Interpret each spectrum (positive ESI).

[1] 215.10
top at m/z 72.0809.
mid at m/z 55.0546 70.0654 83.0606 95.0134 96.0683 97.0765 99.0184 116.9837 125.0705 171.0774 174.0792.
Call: By mass alone: 72.0809 C4H10N+, 70.0654 C4H8N+, 55.0546 C4H7+. Formula: undetermined. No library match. Eluted at 446 s.

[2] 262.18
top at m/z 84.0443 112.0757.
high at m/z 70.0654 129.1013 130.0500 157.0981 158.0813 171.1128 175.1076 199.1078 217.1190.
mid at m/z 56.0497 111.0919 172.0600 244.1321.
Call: By mass alone: 112.0757 C6H10NO+, 84.0443 C4H6NO+, 70.0654 C4H8N+, 56.0497 C3H6N+. Commonly read as 84.0443 (glutamate or glutamine fragment), 70.0654 (proline immonium), though other structures fit. Formula: undetermined. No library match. Eluted at 446 s.

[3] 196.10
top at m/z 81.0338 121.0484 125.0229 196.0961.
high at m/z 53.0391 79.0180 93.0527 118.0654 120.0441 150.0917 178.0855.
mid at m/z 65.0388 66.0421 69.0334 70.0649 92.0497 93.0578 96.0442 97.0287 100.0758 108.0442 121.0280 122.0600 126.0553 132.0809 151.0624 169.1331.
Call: Formula: undetermined. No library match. Eluted at 447 s.

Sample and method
Sample origin: Homo sapiens
Instrument: Q Exactive
Sample: smoking: Smoker; material: urine; extract: chloroform/methanol/water (1:3:1); method: pHILIC, Q Exactive, positive mode MS/MS; clinical group: resistant hypertension patients
Project: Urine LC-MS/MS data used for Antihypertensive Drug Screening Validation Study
